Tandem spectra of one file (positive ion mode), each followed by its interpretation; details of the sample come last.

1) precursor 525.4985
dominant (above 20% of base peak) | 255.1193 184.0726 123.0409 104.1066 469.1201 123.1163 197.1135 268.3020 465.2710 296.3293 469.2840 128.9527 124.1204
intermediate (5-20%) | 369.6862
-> By mass alone: 123.1163 C9H15+, 104.1066 C5H14NO+. Commonly read as 104.1066 (choline), though other structures fit. Retention time: 38.9 min.

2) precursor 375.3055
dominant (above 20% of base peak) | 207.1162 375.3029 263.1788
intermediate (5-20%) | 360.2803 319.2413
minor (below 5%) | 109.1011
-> Best ion formula, uncertain: C28H39+. Confidence 0.75. Retention time: 38.6 min.
Fragment ions: 207.1162 = C16H15+; 263.1788 = C20H23+; 319.2413 = C24H31+; 375.3029 = precursor

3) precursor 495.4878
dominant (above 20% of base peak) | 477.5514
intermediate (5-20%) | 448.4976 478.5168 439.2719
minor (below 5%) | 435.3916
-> Ion formula C31H63N2O2+; adduct and structure open. This scan alone may not settle the call. Some main peaks are unassigned, so the spectrum may be mixed. Retention time: 38.0 min.

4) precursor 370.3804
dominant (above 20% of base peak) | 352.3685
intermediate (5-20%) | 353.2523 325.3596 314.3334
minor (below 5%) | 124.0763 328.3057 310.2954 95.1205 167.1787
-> Neutral losses: H2O to 352.3685. Formula candidates: C22H48N3O+ (51% of fragment height). Retention time: 38.1 min.

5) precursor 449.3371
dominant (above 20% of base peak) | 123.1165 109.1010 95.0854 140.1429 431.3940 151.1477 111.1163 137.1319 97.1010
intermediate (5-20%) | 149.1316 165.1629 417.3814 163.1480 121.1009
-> By mass alone: 163.1480 C12H19+, 151.1477 C11H19+, 140.1429 C9H18N+, 137.1319 C10H17+, 123.1165 C9H15+, 121.1009 C9H13+, 111.1163 C8H15+, 109.1010 C8H13+, 97.1010 C7H13+, 95.0854 C7H11+. Formula candidates: C26H45N2O4+ (90% of fragment height). Retention time: 37.0 min.

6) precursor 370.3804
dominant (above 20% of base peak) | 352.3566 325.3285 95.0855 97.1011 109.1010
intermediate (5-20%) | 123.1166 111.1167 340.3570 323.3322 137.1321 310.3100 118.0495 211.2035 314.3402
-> By mass alone: 137.1321 C10H17+, 123.1166 C9H15+, 118.0495 C4H8NO3+, 111.1167 C8H15+, 109.1010 C8H13+, 97.1011 C7H13+, 95.0855 C7H11+. Retention time: 38.1 min.

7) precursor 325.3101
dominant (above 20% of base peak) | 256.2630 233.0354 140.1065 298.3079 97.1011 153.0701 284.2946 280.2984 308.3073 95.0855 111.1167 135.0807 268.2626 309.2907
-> Best ion formula, uncertain: C21H41O2+. This scan alone may not settle the call. Retention time: 37.2 min.

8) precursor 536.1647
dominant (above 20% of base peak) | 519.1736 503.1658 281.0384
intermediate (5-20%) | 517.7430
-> Likely siloxane background ion. This scan alone may not settle the call. Confidence 0.93. Retention time: 38.0 min.

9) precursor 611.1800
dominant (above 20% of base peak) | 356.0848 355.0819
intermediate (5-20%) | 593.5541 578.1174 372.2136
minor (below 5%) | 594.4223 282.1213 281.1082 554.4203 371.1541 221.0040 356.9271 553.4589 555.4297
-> Likely siloxane background ion. This scan alone may not settle the call. Confidence 0.93. Retention time: 37.9 min.

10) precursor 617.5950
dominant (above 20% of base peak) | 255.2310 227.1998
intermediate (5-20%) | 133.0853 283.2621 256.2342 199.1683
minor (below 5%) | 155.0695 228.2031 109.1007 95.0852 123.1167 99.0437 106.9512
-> Formula candidates: C40H77N2O2+ (61% of fragment height). Retention time: 37.8 min.

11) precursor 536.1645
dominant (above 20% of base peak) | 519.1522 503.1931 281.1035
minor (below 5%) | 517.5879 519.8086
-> Likely siloxane background ion. This scan alone may not settle the call. Confidence 0.93. Retention time: 39.1 min.

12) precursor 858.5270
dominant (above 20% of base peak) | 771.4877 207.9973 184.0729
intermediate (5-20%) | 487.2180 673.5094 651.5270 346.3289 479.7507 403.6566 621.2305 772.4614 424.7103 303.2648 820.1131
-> Best ion formula, uncertain: C46H78NNaO10P+. Confidence 0.80. Retention time: 36.8 min.
Fragment ions: 207.9973 = C3H8NNaO6P+; 303.2648 = C19H36NaO+; 346.3289 = C20H44NO3+; 487.2180 = C25H37NaO6P+

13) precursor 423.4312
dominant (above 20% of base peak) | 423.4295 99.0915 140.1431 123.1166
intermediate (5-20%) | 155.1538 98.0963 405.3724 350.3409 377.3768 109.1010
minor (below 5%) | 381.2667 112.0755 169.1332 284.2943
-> Likely formula C27H54N2O ([M+H]+, ion C27H55N2O+). Confidence 0.82. Retention time: 37.3 min.
Candidates for C27H54N2O [M+H]+, with the chance of each: N-(2,2,6,6-tetramethylpiperidin-4-yl)octadecanamide, CCCCCCCCCCCCCCCCCC(=O)NC1CC(C)(C)NC(C)(C)C1: 0.38; other: 0.62
Fragment ions: 98.0963 = C6H12N+; 99.0915 = C5H11N2+; 109.1010 = C8H13+; 112.0755 = C6H10NO+; 123.1166 = C9H15+; 140.1431 = C9H18N+; 155.1538 = C9H19N2+; 350.3409 = C23H44NO+; 377.3768 = C26H49O+; 423.4295 = precursor

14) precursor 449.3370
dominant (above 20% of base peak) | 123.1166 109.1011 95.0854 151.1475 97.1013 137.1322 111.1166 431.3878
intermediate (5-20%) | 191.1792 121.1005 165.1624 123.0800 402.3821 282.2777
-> By mass alone: 137.1322 C10H17+, 123.1166 C9H15+, 111.1166 C8H15+, 109.1011 C8H13+, 97.1013 C7H13+, 95.0854 C7H11+. Formula candidates: C26H45N2O4+ (87% of fragment height). Retention time: 38.1 min.

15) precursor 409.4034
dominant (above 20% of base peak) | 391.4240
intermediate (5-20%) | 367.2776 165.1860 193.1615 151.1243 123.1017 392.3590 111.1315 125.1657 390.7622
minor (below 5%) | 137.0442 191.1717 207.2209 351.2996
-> Ion formula C27H53O2+; adduct and structure open. This scan alone may not settle the call. Some main peaks are unassigned, so the spectrum may be mixed. Retention time: 38.1 min.

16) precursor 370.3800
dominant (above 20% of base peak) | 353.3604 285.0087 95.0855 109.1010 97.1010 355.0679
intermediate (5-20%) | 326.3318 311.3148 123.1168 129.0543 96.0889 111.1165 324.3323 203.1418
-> By mass alone: 123.1168 C9H15+, 111.1165 C8H15+, 109.1010 C8H13+, 97.1010 C7H13+, 95.0855 C7H11+. Retention time: 38.0 min.

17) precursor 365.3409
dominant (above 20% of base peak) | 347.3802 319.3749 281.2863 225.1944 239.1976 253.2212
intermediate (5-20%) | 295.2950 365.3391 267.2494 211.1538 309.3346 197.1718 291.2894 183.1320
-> Ion formula C24H45O2+; adduct and structure open. This scan alone may not settle the call. Some main peaks are unassigned, so the spectrum may be mixed. Retention time: 38.3 min.

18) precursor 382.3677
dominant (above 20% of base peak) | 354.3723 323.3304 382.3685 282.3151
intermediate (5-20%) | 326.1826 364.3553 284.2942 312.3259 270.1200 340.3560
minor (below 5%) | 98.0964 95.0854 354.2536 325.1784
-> Best ion formula, uncertain: C24H48NO2+. This scan alone may not settle the call. Confidence 0.80. Retention time: 37.8 min.
Fragment ions: 98.0964 = C6H12N+; 282.3151 = C19H40N+; 284.2942 = C18H38NO+; 312.3259 = C20H42NO+; 323.3304 = C22H43O+; 340.3560 = C22H46NO+; 354.3723 = C23H48NO+; 364.3553 = C24H46NO+; 382.3685 = precursor

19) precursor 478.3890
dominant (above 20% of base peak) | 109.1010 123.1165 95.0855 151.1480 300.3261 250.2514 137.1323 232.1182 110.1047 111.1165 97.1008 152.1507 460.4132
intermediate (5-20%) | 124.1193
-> Best ion formula, uncertain: C29H52NO4+. Confidence 0.83. Retention time: 36.9 min.
Fragment ions: 95.0855 = C7H11+; 97.1008 = C7H13+; 109.1010 = C8H13+; 111.1165 = C8H15+; 123.1165 = C9H15+; 137.1323 = C10H17+; 151.1480 = C11H19+; 250.2514 = C17H32N+; 300.3261 = C19H42NO+

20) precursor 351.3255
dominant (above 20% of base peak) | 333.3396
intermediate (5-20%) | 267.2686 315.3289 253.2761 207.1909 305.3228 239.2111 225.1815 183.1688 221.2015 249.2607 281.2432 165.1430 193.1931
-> Ion formula C23H43O2+; adduct and structure open. This scan alone may not settle the call. Some main peaks are unassigned, so the spectrum may be mixed. Retention time: 36.7 min.

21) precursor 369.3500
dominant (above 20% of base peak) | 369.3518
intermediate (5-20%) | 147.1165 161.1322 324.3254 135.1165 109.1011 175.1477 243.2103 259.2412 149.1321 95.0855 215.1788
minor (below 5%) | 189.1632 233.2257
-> [M+H-H2O]+ of C27H46O; a weak lead is Cholesterol, CC(C)CCCC(C)C1CCC2C3CC=C4CC(O)CCC4(C)C3CCC12C or something close to it. Confidence 0.66. Retention time: 37.0 min.
Candidates, with the chance of each: 5-beta-cholestan-3-beta,6-beta-diol, CC(C)CCCC(C)C1CCC2C3CC(O)C4CC(O)CCC4(C)C3CCC12C as [M+H-2H2O]+: 0.04; Cholesterol, CC(C)CCCC(C)C1CCC2C3CC=C4CC(O)CCC4(C)C3CCC12C as [M+H-H2O]+: 0.03; CCCCCCC(C)C1CCC2C3CC=C4CC(O)CCC4(C)C3CCC12C as [M+H-H2O]+: 0.03; other: 0.90
Fragment ions: 95.0855 = C7H11+; 109.1011 = C8H13+; 135.1165 = C10H15+; 147.1165 = C11H15+; 149.1321 = C11H17+; 161.1322 = C12H17+; 175.1477 = C13H19+; 189.1632 = C14H21+; 215.1788 = C16H23+; 233.2257 = C17H29+; 243.2103 = C18H27+; 259.2412 = C19H31+; 369.3518 = precursor

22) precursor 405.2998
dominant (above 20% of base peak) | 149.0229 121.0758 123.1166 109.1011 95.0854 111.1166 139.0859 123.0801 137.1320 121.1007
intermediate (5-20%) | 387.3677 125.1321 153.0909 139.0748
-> By mass alone: 137.1320 C10H17+, 125.1321 C9H17+, 123.1166 C9H15+, 121.1007 C9H13+, 111.1166 C8H15+, 109.1011 C8H13+, 95.0854 C7H11+. Retention time: 38.6 min.

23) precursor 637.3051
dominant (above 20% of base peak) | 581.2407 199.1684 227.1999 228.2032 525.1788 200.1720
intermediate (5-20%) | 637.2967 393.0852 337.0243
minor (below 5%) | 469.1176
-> Neutral losses: C4H8 to 581.2407. Formula candidates: C29H49O15+ (69% of fragment height). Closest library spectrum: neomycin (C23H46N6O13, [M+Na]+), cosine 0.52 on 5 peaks; too weak to name it. Retention time: 36.9 min.

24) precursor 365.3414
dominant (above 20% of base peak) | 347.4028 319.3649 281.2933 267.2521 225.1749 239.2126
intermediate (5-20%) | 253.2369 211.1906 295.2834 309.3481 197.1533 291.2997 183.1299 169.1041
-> Ion formula C24H45O2+; adduct and structure open. This scan alone may not settle the call. Some main peaks are unassigned, so the spectrum may be mixed. Retention time: 39.3 min.

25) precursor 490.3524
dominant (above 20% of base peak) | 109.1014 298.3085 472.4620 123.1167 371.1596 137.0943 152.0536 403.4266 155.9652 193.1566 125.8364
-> Best ion formula, uncertain: C29H48NO5+. This scan alone may not settle the call. Retention time: 37.7 min.

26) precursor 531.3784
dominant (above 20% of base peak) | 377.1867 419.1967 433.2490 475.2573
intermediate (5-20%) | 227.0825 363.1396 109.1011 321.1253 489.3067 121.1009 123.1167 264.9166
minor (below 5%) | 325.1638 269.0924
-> By mass alone: 123.1167 C9H15+, 121.1009 C9H13+, 109.1011 C8H13+. Retention time: 36.8 min.

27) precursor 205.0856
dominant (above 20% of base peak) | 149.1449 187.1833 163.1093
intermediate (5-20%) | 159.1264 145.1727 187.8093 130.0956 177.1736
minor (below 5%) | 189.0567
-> Ion formula C12H13O3+; adduct and structure open. This scan alone may not settle the call. Some main peaks are unassigned, so the spectrum may be mixed. Retention time: 38.7 min.

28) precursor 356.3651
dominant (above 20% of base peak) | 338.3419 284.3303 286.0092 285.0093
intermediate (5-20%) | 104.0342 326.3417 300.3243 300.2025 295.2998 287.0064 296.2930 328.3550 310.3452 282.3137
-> By mass alone: 104.0342 C3H6NO3+. Retention time: 37.7 min.

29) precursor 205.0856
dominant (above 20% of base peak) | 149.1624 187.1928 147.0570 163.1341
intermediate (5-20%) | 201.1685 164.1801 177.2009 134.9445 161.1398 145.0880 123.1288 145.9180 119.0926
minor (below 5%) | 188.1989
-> Ion formula C12H13O3+; adduct and structure open. This scan alone may not settle the call. Some main peaks are unassigned, so the spectrum may be mixed. Retention time: 37.6 min.

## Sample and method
Sample origin: Homo sapiens
Instrument: LTQ Orbitrap Velos
Run details: treatment: icMERS-CoV infection; material: primary lung fibroblasts; method: lipidomics LC-MS/MS, HSST3 column, positive mode; time: 36 h
Study: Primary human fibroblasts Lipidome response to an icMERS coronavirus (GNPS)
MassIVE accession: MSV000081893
